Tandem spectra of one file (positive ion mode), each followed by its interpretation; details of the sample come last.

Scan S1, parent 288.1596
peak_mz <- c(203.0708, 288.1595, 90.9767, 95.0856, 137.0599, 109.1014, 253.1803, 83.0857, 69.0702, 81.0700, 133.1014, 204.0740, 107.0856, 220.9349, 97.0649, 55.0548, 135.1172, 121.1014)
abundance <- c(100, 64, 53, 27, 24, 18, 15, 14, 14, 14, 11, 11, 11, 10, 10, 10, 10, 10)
assignment <- c("C12H11O3+ loss of C5H11N", "C17H22NO3+ precursor", NA, "C7H11+", "C8H9O2+", "C8H13+", NA, "C6H11+", "C5H9+", "C6H9+", "C10H13+", NA, "C8H11+", NA, "C6H9O+", "C4H7+", "C10H15+", "C9H13+")
ID: Ion formula C17H22NO3+; adduct and structure open. This scan alone may not settle the call. Retention 4.0 min.

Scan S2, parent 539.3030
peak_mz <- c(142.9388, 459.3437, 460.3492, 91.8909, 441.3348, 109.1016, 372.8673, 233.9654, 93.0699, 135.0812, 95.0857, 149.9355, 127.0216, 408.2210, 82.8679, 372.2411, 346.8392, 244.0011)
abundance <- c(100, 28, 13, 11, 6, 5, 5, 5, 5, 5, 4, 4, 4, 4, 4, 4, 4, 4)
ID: Best ion formula, uncertain: C27H48NaO7S+. Another ion of the same compound would help confirm this. Some main peaks are unassigned, so the spectrum may be mixed. Retention 4.6 min.

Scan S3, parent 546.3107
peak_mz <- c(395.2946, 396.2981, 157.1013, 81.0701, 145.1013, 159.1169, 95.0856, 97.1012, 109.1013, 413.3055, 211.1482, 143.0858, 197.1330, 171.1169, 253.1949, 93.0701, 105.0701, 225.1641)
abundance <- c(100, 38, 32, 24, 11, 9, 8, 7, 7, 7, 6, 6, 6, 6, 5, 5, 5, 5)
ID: C27H48NO8S+; most likely C27H44O8S as [M+NH4]+. No structure assigned. Retention 4.3 min.

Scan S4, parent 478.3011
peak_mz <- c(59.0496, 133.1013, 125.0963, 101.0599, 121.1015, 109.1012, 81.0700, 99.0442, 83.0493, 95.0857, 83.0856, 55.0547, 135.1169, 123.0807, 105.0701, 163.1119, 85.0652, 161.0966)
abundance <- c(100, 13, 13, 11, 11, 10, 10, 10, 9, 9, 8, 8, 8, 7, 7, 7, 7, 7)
assignment <- c("C3H7O+", "C10H13+", "C8H13O+", "C5H9O2+", "C9H13+", "C8H13+", "C6H9+", "C5H7O2+", "C5H7O+", "C7H11+", "C6H11+", "C4H7+", "C10H15+", "C8H11O+", "C8H9+", "C11H15O+", "C5H9O+", "C11H13O+")
ID: C23H44NO9+; most likely C23H40O9 as [M+NH4]+. No structure assigned. This scan alone may not settle the call. Retention 4.0 min.

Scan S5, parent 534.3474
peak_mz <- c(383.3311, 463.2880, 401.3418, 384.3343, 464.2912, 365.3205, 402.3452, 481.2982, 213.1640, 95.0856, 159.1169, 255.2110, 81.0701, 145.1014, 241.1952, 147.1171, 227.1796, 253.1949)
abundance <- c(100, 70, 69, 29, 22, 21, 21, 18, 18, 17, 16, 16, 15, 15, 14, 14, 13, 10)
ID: C27H52NO7S+; most likely C27H48O7S as [M+NH4]+. No structure assigned. Retention 4.6 min.

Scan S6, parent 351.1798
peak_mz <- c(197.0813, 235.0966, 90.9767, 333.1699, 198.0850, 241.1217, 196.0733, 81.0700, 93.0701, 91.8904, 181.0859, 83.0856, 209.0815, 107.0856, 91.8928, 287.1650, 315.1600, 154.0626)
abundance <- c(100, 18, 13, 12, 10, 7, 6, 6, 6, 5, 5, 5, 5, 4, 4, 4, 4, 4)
assignment <- c("C10H13O4+", "C13H15O4+", NA, "C19H25O5+ loss of H2O", NA, "C16H17O2+", NA, "C6H9+", "C7H9+", NA, "C10H13O3+", "C6H11+", "C11H13O4+", "C8H11+", NA, "C18H23O3+ loss of CH2O2 + H2O", "C19H23O4+ loss of 2 H2O", NA)
ID: C19H27O6+; most likely C19H26O6 as [M+H]+. No structure assigned. Retention 4.8 min.

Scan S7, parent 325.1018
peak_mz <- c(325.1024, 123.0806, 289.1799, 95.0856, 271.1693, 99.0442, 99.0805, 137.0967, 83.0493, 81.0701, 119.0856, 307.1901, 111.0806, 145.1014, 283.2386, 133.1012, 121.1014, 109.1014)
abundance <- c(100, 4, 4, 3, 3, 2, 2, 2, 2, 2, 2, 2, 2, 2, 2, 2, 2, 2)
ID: By mass alone: 145.1014 C11H13+, 137.0967 C9H13O+, 133.1012 C10H13+, 123.0806 C8H11O+, 121.1014 C9H13+, 119.0856 C9H11+, 111.0806 C7H11O+, 109.1014 C8H13+, 99.0805 C6H11O+, 99.0442 C5H7O2+, 95.0856 C7H11+, 83.0493 C5H7O+, 81.0701 C6H9+. Retention 4.3 min.

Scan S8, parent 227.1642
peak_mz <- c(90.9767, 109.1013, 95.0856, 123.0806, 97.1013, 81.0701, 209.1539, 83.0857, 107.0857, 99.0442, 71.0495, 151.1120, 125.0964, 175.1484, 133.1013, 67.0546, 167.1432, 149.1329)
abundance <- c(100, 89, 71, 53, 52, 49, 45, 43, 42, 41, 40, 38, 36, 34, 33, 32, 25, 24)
assignment <- c(NA, "C8H13+", "C7H11+", "C8H11O+", "C7H13+", "C6H9+", "C13H21O2+ loss of H2O", "C6H11+", "C8H11+", "C5H7O2+", "C4H7O+", "C10H15O+ loss of C3H8O2", "C8H13O+", NA, "C10H13+ loss of C3H10O3", "C5H7+", "C11H19O+ loss of C2H4O2", "C11H17+ loss of C2H6O3")
ID: Ion formula C13H23O3+; adduct and structure open. Retention 4.0 min.

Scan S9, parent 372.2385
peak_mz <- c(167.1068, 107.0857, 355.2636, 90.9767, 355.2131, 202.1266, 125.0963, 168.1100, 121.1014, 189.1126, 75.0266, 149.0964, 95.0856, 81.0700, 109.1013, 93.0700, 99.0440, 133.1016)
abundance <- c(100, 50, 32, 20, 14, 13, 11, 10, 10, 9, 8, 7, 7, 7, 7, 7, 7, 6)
assignment <- c("C10H15O2+", "C8H11+", NA, NA, "C19H31O6+ loss of NH3", NA, "C8H13O+", NA, "C9H13+", "C9H17O4+", NA, "C10H13O+", "C7H11+", "C6H9+", "C8H13+", "C7H9+", "C5H7O2+", "C10H13+")
ID: C19H34NO6+; most likely C19H30O6 as [M+NH4]+. No structure assigned. Retention 4.4 min.

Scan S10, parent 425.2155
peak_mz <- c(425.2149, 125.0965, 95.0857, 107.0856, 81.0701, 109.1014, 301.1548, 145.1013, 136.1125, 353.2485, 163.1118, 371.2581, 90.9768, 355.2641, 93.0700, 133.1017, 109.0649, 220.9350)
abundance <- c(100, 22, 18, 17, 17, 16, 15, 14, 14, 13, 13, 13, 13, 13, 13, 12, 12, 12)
assignment <- c("C20H34NaO8+ precursor", "C8H13O+", "C7H11+", "C8H11+", "C6H9+", "C8H13+", NA, "C11H13+", NA, NA, "C11H15O+", NA, NA, NA, "C7H9+", "C10H13+", "C7H9O+", NA)
ID: Best ion formula, uncertain: C20H34NaO8+. Another ion of the same compound would help confirm this. Retention 4.0 min.

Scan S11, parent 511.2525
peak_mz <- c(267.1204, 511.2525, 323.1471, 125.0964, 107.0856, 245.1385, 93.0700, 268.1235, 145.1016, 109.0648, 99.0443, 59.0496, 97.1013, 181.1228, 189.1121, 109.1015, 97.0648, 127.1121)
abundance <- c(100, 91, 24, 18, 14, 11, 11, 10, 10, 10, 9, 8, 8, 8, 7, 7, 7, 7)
assignment <- c("C12H20NaO5+", "C24H40NaO10+ precursor", "C15H24NaO6+", "C8H13O+", "C8H11+", "C12H21O5+", "C7H9+", NA, "C11H13+", "C7H9O+", "C5H7O2+", "C3H7O+", "C7H13+", "C11H17O2+", "C9H17O4+", "C8H13+", "C6H9O+", "C8H15O+")
ID: Best ion formula, uncertain: C24H40NaO10+. Retention 4.1 min.

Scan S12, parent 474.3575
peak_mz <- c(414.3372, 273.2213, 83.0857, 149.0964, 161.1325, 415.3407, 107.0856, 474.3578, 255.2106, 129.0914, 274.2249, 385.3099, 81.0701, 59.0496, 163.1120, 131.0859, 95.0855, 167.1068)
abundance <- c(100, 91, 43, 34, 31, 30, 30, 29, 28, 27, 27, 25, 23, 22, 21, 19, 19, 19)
assignment <- c("C27H44NO2+ loss of C2H4O2", "C19H29O+", "C6H11+", "C10H13O+", "C12H17+", NA, "C8H11+", "C29H48NO4+ precursor", "C19H27+", "C7H13O2+", NA, "C26H41O2+ loss of C3H7NO2", "C6H9+", "C3H7O+", "C11H15O+", "C10H11+", "C7H11+", "C10H15O2+")
ID: Best ion formula, uncertain: C29H48NO4+. Retention 4.1 min.

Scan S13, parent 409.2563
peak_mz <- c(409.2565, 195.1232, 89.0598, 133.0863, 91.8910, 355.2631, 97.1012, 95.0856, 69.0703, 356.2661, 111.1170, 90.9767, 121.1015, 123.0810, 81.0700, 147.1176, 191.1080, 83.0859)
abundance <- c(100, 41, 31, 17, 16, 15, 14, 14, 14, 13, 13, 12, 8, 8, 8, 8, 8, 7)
assignment <- c("C21H38NaO6+ precursor", "C8H19O5+", NA, NA, NA, NA, "C7H13+", "C7H11+", "C5H9+", NA, "C8H15+", NA, "C9H13+", "C8H11O+", "C6H9+", "C11H15+", NA, "C6H11+")
ID: Best ion formula, uncertain: C21H38NaO6+. Another ion of the same compound would help confirm this. Retention 4.6 min.

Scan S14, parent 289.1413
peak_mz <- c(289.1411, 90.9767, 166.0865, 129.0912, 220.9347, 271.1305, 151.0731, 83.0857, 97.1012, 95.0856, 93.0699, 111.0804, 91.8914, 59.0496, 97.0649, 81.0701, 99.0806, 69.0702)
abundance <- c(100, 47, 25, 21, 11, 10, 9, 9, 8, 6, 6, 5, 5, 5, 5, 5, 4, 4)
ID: Neutral losses: H2O to 271.1305. By mass alone: 166.0865 C9H12NO2+, 129.0912 C7H13O2+, 111.0804 C7H11O+, 99.0806 C6H11O+, 97.1012 C7H13+, 97.0649 C6H9O+, 95.0856 C7H11+, 93.0699 C7H9+, 83.0857 C6H11+, 81.0701 C6H9+, 69.0702 C5H9+, 59.0496 C3H7O+. Retention 4.2 min.

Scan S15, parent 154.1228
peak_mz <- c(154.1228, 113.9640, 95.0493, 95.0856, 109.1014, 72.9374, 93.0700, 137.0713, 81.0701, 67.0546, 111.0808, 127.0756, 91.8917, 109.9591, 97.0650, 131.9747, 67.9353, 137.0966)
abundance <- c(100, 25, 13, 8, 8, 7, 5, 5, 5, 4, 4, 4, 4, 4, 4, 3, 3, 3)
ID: Best ion formula, uncertain: C9H16NO+. Retention 4.7 min.

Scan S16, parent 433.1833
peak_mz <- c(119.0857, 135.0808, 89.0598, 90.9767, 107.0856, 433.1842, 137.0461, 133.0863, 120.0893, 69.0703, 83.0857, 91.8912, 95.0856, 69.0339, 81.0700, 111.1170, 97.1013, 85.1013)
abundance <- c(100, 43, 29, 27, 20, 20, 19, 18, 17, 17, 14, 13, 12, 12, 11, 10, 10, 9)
assignment <- c("C9H11+", "C9H11O+", "C4H9O2+", NA, "C8H11+", "C21H30NaO8+ precursor", NA, "C6H13O3+", NA, "C5H9+", "C6H11+", NA, "C7H11+", "C4H5O+", "C6H9+", "C8H15+", "C7H13+", "C6H13+")
ID: Best ion formula, uncertain: C21H30NaO8+. Retention 4.6 min.

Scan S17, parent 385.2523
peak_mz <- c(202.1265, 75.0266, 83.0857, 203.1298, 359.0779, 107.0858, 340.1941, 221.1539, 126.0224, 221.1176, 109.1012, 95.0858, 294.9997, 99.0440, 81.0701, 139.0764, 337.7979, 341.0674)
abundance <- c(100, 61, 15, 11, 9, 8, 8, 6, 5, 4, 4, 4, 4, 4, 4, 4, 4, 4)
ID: Ranked ion formulas (unconfirmed): C20H37N2O3S+ (score 0.59, explains 73%). Top candidate: [M+H]+ of C20H36N2O3S. Assuming C20H37N2O3S+: main product ions: 340.1941 C18H30NO3S+, 221.1539 C14H21O2+, 221.1176 C13H17O3+, 202.1265 C10H20NOS+, 126.0224 C2H8NO3S+, 109.1012 C8H13+, 107.0858 C8H11+, 95.0858 C7H11+, 83.0857 C6H11+, 75.0266 C3H7S+. Retention 4.4 min.

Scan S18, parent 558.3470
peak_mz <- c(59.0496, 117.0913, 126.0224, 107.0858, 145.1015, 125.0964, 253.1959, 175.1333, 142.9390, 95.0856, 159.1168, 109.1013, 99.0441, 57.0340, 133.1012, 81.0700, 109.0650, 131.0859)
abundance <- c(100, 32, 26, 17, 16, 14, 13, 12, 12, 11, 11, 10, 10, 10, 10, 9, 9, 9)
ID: By mass alone: 159.1168 C12H15+, 145.1015 C11H13+, 133.1012 C10H13+, 131.0859 C10H11+, 125.0964 C8H13O+, 117.0913 C6H13O2+, 109.1013 C8H13+, 109.0650 C7H9O+, 107.0858 C8H11+, 99.0441 C5H7O2+, 95.0856 C7H11+, 81.0700 C6H9+, 59.0496 C3H7O+, 57.0340 C3H5O+. Ranked ion formulas (unconfirmed): C29H52NO7S+ (score 0.35, explains 92%). Retention 4.2 min.

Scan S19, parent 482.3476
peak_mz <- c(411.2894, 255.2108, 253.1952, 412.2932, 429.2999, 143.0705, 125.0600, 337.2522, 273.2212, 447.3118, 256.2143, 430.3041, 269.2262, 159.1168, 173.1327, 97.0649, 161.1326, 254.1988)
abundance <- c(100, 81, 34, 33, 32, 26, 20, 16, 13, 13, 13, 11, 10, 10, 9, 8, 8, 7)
assignment <- c("C27H39O3+ loss of H9NO3", "C19H27+", "C19H25+", NA, "C27H41O4+ loss of 2 H2O + NH3", "C7H11O3+", "C7H9O2+", "C24H33O+", "C19H29O+", "C27H43O5+ loss of H2O + NH3", NA, NA, NA, "C12H15+", "C13H17+", "C6H9O+", "C12H17+", NA)
ID: Best ion formula, uncertain: C27H48NO6+. Another ion of the same compound would help confirm this. Retention 4.8 min.

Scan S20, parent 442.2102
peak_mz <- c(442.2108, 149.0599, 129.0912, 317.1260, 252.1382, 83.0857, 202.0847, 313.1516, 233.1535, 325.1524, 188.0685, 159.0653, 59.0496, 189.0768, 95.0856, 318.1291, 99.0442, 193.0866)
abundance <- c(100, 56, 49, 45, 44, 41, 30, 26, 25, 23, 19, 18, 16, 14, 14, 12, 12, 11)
assignment <- c("C18H36NO9S+ precursor", "C9H9O2+", "C7H13O2+", "C11H25O8S+", NA, "C6H11+", NA, "C15H23NO6+•", "C15H21O2+", "C16H23NO6+•", NA, "C7H11O4+", "C3H7O+", "C8H13O5+", "C7H11+", NA, "C5H7O2+", "C11H13O3+")
ID: Ion formula C18H36NO9S+; adduct and structure open. This scan alone may not settle the call. Retention 4.2 min.

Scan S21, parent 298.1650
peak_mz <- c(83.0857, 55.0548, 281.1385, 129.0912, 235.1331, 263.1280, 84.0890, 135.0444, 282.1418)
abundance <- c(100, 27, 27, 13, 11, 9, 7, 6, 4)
assignment <- c("C6H11+", "C4H7+", "C15H21O5+ loss of NH3", "C7H13O2+", "C14H19O3+ loss of CH5NO2", "C15H19O4+ loss of H2O + NH3", NA, "C8H7O2+", NA)
ID: Likely 3-(4-carboxy-4-methylpentoxy)-4-methylbenzoic acid, Cc1ccc(C(=O)O)cc1OCCCC(C)(C)C(=O)O (C15H20O5, [M+NH4]+). Retention 4.3 min.
Structure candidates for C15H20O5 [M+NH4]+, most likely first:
  3-(4-carboxy-4-methylpentoxy)-4-methylbenzoic acid, Cc1ccc(C(=O)O)cc1OCCCC(C)(C)C(=O)O 72%
  none of these 28%

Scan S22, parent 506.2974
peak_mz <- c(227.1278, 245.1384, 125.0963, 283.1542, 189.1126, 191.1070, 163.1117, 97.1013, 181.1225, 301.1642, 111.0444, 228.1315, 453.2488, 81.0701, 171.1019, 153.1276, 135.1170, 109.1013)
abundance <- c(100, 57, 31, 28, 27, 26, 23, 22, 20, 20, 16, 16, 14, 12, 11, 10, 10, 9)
assignment <- c("C12H19O4+", "C12H21O5+", "C8H13O+", "C15H23O5+", "C9H17O4+", "C12H15O2+", "C11H15O+", "C7H13+", "C11H17O2+", "C15H25O6+", "C6H7O2+", NA, "C24H37O8+ loss of 2 H2O + NH3", "C6H9+", "C9H15O3+", "C10H17O+", "C10H15+", "C8H13+")
ID: Best ion formula, uncertain: C24H44NO10+. Retention 4.1 min.

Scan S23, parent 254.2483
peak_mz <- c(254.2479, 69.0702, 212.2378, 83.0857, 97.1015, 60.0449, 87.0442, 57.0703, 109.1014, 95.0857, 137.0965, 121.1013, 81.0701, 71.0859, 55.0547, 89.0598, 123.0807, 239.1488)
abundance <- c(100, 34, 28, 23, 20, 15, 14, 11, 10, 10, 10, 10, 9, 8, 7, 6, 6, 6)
assignment <- c("C16H32NO+ precursor", "C5H9+", "C14H30N+ loss of C2H2O", "C6H11+", "C7H13+", "C2H6NO+", NA, "C4H9+", "C8H13+", "C7H11+", "C9H13O+", "C9H13+", "C6H9+", "C5H11+", "C4H7+", NA, "C8H11O+", NA)
ID: C16H32NO+; most likely C16H31NO as [M+H]+. No structure assigned. Retention 4.5 min.
Structure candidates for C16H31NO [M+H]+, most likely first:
  N-[(E)-tetradec-2-enyl]acetamide, CCCCCCCCCCCC=CCNC(C)=O 22%
  none of these 78%

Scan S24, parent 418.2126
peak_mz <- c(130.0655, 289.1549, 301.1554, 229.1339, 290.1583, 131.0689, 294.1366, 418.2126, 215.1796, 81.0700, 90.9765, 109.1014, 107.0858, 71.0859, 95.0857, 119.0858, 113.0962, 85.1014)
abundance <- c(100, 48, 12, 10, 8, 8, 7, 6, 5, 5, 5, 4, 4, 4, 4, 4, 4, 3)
assignment <- c("C9H8N+", "C16H21N2O3+", "C17H21N2O3+", "C14H17N2O+", NA, NA, NA, "C25H28N3O3+ precursor", "C16H23+", "C6H9+", NA, "C8H13+", "C8H11+", NA, NA, NA, NA, NA)
ID: C25H28N3O3+; most likely C25H27N3O3 as [M+H]+. No structure assigned. Retention 4.5 min.

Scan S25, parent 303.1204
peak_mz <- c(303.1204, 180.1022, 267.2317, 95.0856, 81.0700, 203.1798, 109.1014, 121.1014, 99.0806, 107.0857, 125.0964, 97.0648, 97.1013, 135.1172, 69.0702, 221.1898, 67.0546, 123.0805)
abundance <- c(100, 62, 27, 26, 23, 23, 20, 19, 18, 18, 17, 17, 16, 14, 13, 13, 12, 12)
assignment <- c("C15H20NaO5+ precursor", NA, NA, "C7H11+", "C6H9+", NA, "C8H13+", "C9H13+", "C6H11O+", "C8H11+", "C8H13O+", "C6H9O+", "C7H13+", "C10H15+", "C5H9+", NA, "C5H7+", "C8H11O+")
ID: Best ion formula, uncertain: C15H20NaO5+. Retention 4.3 min.

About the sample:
Species: Homo sapiens
Acquired on: Q Exactive
Study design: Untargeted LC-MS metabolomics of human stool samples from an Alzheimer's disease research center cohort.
Material: stool
Project: U19 Stanford ADRC Samples
Tags: metabolomics, stool samples
MassIVE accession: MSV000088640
